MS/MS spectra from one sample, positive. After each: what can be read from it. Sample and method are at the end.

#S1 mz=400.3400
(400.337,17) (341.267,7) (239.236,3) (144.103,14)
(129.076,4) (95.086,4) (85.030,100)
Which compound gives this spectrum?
Composition C23H46NO4+; not identified further. This scan alone may not settle the call. Some main peaks are unassigned, so the spectrum may be mixed. It comes off at 7.3 min.

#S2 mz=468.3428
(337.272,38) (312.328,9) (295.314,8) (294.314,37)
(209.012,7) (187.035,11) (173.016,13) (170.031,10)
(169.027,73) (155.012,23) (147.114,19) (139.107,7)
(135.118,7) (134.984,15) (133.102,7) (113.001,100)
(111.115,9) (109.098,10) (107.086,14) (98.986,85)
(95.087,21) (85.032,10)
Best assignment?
Composition C23H51NO6P+; not identified further. This scan alone may not settle the call. It comes off at 7.3 min.

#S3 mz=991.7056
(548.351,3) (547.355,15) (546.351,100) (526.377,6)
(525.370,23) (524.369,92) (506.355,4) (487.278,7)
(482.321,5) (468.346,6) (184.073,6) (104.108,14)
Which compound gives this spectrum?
Tentative composition C56H100N2O10P+. Another ion of the same compound would help confirm this. It comes off at 7.3 min.

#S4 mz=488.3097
(485.268,6) (448.297,6) (447.283,46)(C21H45NaO6P+ (loss of C2H3N)) (446.272,14)
(445.266,60)(C21H43NaO6P+ (loss of C2H5N)) (429.272,8)(C21H43NaO5P+ (loss of C2H5NO)) (428.261,7) (367.311,7)
(365.304,10)(C21H42NaO3+) (315.282,10) (314.279,14) (313.276,64)
(313.242,8) (257.245,6) (245.127,7)(C10H23NaO3P+) (229.045,6)
(204.972,7) (176.991,100) (145.996,15) (135.120,6)
(120.970,9) (95.087,8)
What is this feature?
Composition C23H48NNaO6P+; not identified further. It comes off at 7.4 min.

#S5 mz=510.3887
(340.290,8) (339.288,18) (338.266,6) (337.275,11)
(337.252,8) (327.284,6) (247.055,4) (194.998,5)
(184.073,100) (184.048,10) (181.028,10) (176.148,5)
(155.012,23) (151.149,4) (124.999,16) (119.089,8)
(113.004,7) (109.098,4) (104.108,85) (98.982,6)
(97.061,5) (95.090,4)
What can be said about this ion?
Composition C26H57NO6P+; not identified further. This scan alone may not settle the call. It comes off at 7.4 min.

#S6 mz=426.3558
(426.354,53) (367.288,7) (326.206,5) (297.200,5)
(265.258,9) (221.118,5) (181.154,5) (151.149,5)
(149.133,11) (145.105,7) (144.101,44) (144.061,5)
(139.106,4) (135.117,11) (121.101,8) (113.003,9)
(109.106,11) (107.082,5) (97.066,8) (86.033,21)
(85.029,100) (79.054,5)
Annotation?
Candidate ion formulas, none certain: C25H48NO4+, score 0.65. The first would be C25H47NO4 as [M+H]+. If C25H48NO4+: peaks explained: 221.118 C13H17O3+, 151.149 C11H19+, 149.133 C11H17+, 144.101 C7H14NO2+, 135.117 C10H15+, 121.101 C9H13+, 85.029 C4H5O2+, 79.054 C6H7+. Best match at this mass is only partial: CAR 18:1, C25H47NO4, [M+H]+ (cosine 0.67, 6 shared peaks). It comes off at 7.4 min.

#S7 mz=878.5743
(528.306,2) (527.314,14) (526.310,42)(C28H46O9+•) (509.309,7)(C28H45O8+)
(508.300,20)(C24H47NO8P+) (422.277,5)(C20H40NO8+) (421.268,37) (355.305,2)
(354.297,7) (343.305,2) (342.307,18) (342.254,3)
(341.304,100)(C21H41O3+) (267.261,2) (260.052,7)(C6H15NO8P+) (186.018,2)
(155.010,7)(C3H8O5P+) (106.051,11) (88.040,6)
Annotation?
Tentative composition C45H85NO13P+. This scan alone may not settle the call. It comes off at 7.4 min.

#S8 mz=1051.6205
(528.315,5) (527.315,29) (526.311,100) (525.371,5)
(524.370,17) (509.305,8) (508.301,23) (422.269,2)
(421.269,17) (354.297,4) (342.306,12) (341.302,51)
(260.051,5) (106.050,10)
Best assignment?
Tentative composition C48H97N2O18P2+. This scan alone may not settle the call. Some main peaks are unassigned, so the spectrum may be mixed. It comes off at 7.5 min.

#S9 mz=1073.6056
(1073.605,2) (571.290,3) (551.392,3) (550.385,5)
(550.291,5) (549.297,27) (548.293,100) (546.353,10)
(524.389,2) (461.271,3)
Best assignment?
Tentative composition C48H96N2NaO18P2+. Another ion of the same compound would help confirm this. Some main peaks are unassigned, so the spectrum may be mixed. It comes off at 7.5 min.

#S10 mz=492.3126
(321.334,13) (320.332,17) (187.148,6)(C14H19+) (185.139,8)
(184.074,18)(C9H12O4+•) (183.113,6) (182.081,24)(C9H12NO3+) (175.145,6)
(169.107,7) (165.054,64)(C9H9O3+) (157.099,7) (156.963,6)
(147.116,7)(C11H15+) (147.042,10) (140.070,13)(C7H10NO2+) (137.078,5)
(136.076,100)(C8H10NO+) (131.085,6)(C10H11+) (123.042,10) (119.052,11)
(105.069,6) (95.049,7)(C6H7O+)
Identity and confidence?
A weak lead: FA 22:6 amide of tyrosine, C31H41NO4, [M+H]+. It comes off at 7.5 min.

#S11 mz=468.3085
(337.281,6) (294.311,12) (189.161,6) (182.080,38)(C9H12NO3+)
(175.153,6) (169.026,13) (165.055,39)(C9H9O3+) (147.045,17)
(145.103,9) (140.066,10) (137.079,11) (136.076,100)(C8H10NO+)
(133.099,7) (131.087,7) (123.045,11) (121.102,10)(C9H13+)
(119.086,6)(C9H11+) (119.049,14)(C8H7O+) (113.000,16) (107.087,6)
(105.072,10) (91.055,8)(C7H7+)
What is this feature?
Probably FA 20:4 amide of tyrosine, C29H41NO4, as [M+H]+. This scan alone may not settle the call. It comes off at 7.6 min.

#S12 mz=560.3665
(560.364,20)(precursor) (503.298,4) (502.293,44) (501.291,100)
(501.227,4) (493.228,4) (355.315,20) (316.880,4)
(285.965,6) (195.002,6)(C3H9NaO6P+) (184.074,7) (165.055,5)(C9H9O3+)
(146.981,31)(C2H5NaO4P+) (142.148,4) (140.071,4)(C7H10NO2+) (137.020,4)
(109.104,6) (104.108,50)(C5H14NO+) (99.121,4) (95.085,5)(C7H11+)
(87.102,4) (86.097,10)(C5H12N+)
Annotation?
Composition C27H56NNaO7P+; not identified further. Class: Glycerophospholipids. It comes off at 7.6 min.

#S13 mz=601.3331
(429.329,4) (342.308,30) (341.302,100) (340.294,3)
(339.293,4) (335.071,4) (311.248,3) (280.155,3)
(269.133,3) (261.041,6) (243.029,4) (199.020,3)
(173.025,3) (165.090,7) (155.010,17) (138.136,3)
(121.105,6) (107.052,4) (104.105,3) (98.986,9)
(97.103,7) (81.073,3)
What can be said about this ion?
Tentative composition C27H54O12P+. This scan alone may not settle the call. It comes off at 7.6 min.

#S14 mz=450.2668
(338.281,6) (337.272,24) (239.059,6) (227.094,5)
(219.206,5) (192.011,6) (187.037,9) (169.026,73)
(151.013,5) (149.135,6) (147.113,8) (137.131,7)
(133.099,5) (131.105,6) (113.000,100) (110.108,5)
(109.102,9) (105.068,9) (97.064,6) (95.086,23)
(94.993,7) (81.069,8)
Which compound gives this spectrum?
Ion C22H42O7P+, likely [M+H]+ of C22H41O7P; structure open. The selected precursor is its M+1 isotope peak. It comes off at 7.6 min.

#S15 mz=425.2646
(425.264,100) (423.261,7) (314.275,12) (313.275,22)(C19H37O3+)
(295.146,4) (284.289,5) (241.066,5) (211.067,4)
(197.141,5) (187.049,5) (180.139,5) (179.173,4)
(169.026,60)(C4H10O5P+) (147.111,10) (139.011,7) (135.117,6)(C10H15+)
(131.084,7) (127.151,5) (114.008,9) (113.000,93)(CH6O4P+)
(95.082,7) (93.069,5)(C7H9+)
Which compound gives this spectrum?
Ion C20H42O7P+, likely [M+H]+ of C20H41O7P; structure open. This scan alone may not settle the call. It comes off at 7.7 min.
Possible structures for C20H41O7P [M+H]+ (probability): CCCCCCCCCCCCCCCC(=O)OCC(O)COP(=O)(O)OC, p=0.31 | none of these, p=0.69

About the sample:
Organism or sample type: Mus musculus
MS platform: maXis 4G
Sample: treatment: glycocholic acid gavage; material: jejunum; extract: methanol-water (7:3)
Project: Bile acids gavage experiment
